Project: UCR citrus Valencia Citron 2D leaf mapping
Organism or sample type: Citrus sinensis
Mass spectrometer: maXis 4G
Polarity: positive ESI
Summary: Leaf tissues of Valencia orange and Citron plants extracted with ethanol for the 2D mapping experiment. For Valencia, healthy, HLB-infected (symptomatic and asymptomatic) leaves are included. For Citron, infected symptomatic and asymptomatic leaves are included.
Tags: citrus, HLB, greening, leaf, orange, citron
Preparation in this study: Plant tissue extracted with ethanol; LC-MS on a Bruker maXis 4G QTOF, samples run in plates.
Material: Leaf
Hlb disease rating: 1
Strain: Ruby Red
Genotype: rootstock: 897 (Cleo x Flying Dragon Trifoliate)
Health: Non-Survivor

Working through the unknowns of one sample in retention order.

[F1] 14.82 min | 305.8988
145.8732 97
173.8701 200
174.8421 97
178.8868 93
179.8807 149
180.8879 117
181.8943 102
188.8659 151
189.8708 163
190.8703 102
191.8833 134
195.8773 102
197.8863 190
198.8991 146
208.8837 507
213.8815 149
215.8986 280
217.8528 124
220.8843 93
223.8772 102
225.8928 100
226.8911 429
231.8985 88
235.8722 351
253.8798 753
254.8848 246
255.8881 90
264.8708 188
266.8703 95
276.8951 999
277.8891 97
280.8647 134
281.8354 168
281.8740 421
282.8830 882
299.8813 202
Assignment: Likely inorganic or metal-containing ion. Estimated probability 0.80.

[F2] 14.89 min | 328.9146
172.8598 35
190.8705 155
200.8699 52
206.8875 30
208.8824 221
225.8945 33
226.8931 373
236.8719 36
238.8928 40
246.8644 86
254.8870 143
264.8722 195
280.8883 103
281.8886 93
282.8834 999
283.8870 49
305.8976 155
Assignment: Likely inorganic or metal-containing ion. Estimated probability 0.80.

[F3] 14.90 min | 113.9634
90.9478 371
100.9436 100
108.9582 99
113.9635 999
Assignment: Likely inorganic or metal-containing ion. Estimated probability 0.80.

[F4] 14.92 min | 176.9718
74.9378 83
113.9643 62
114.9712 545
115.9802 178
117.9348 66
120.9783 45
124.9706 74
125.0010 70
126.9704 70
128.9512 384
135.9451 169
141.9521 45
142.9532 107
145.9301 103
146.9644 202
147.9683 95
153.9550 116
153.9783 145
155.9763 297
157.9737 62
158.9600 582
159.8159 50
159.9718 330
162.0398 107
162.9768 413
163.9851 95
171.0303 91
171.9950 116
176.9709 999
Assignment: Likely inorganic or metal-containing ion. Estimated probability 0.65.

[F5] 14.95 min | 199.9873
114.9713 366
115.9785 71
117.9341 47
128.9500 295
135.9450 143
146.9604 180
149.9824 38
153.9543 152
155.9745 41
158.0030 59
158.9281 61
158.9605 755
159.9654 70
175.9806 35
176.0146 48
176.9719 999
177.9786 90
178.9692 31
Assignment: Likely inorganic or metal-containing ion. Estimated probability 0.80.

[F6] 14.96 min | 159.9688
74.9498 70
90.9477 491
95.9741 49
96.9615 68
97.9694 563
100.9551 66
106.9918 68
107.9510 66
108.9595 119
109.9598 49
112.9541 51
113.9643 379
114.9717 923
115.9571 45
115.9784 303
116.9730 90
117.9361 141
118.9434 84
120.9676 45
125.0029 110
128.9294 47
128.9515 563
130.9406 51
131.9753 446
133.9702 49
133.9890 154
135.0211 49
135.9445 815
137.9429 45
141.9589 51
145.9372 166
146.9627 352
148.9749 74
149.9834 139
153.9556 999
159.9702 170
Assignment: Likely inorganic or metal-containing ion. Estimated probability 0.80.

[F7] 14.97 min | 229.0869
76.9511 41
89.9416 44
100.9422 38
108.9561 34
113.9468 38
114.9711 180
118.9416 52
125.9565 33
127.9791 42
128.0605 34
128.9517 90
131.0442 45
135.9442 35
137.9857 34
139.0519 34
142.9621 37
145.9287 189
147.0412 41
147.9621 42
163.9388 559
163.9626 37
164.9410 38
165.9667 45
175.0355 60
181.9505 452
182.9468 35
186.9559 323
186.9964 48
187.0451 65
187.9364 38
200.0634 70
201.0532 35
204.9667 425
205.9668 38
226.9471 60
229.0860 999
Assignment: Likely formula C14H12O3 ([M+H]+, ion C14H13O3+). Some main peaks are unassigned, so the spectrum may be mixed.

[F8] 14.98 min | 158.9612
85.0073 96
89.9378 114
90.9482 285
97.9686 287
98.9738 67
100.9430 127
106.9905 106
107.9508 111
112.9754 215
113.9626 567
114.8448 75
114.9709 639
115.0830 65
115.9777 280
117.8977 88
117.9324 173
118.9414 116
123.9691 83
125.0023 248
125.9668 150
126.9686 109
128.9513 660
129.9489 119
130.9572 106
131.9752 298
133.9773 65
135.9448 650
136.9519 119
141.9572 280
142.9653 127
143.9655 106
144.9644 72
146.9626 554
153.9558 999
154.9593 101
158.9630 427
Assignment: Likely inorganic or metal-containing ion. Estimated probability 0.80.

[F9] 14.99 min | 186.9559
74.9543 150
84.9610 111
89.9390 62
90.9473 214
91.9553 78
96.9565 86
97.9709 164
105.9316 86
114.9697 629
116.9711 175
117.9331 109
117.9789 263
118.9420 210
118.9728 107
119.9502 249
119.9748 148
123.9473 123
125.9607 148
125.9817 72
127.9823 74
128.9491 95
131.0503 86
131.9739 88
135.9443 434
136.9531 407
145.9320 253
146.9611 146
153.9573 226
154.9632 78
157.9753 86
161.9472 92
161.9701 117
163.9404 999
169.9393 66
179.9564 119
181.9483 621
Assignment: Likely inorganic or metal-containing ion. Estimated probability 0.80.

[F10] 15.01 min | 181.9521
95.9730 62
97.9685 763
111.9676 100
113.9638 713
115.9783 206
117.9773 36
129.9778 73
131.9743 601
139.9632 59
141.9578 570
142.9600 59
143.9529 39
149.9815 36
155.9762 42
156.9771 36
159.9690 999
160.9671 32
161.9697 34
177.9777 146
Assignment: Likely inorganic or metal-containing ion. Estimated probability 0.80.
